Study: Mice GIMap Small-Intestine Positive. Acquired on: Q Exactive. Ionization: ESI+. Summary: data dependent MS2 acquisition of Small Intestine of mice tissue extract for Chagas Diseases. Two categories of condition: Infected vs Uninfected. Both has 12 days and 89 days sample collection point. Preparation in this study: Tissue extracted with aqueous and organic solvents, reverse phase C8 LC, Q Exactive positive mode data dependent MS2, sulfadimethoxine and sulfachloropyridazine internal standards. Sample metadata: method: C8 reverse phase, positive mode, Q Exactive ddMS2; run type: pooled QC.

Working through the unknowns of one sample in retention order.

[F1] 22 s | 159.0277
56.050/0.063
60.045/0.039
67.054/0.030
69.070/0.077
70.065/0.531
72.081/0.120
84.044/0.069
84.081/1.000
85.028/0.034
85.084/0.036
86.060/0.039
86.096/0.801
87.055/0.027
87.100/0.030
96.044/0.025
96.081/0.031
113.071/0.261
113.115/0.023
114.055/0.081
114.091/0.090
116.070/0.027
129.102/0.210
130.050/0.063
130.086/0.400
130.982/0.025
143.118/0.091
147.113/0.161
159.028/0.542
Composition C5H4N4NaO+; not identified further. Possibly formed in the source. Some main peaks are unassigned, so the spectrum may be mixed.

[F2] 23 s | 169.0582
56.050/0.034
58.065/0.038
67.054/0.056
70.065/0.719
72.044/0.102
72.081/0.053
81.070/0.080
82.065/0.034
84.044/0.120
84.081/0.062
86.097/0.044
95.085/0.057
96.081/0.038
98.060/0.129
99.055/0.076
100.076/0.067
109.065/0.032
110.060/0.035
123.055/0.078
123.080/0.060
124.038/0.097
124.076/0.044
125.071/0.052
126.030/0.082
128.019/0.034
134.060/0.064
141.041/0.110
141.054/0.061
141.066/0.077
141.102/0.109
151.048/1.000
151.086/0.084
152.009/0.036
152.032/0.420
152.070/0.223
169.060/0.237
Tentatively Glutamine, NC(=O)CCC(N)C(=O)O (C5H10N2O3, [M+Na]+).
Candidates for C5H10N2O3 [M+Na]+, with the chance of each: 52% Glutamine, NC(=O)CCC(N)C(=O)O | 5% Isoglutamine, NC(=O)C(N)CCC(=O)O | 43% something else
Assigned peaks: 152.032 = C5H7NNaO3+ | 151.048 = C5H8N2NaO2+ | 124.038 = C4H7NNaO2+ | 100.076 = C5H10NO+ | 99.055 = C4H7N2O+ | 98.060 = C5H8NO+ | 84.044 = C4H6NO+ | 72.081 = C4H10N+ | 72.044 = C3H6NO+ | 70.065 = C4H8N+ | 67.054 = C5H7+

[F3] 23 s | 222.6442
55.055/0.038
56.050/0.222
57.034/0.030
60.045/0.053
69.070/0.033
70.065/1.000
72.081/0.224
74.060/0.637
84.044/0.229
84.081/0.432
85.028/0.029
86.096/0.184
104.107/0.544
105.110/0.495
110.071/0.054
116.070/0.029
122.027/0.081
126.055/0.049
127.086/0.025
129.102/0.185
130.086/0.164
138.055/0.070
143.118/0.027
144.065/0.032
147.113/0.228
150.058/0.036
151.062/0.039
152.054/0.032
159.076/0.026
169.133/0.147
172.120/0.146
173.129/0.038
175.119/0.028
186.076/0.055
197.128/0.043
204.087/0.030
No confident match or formula.
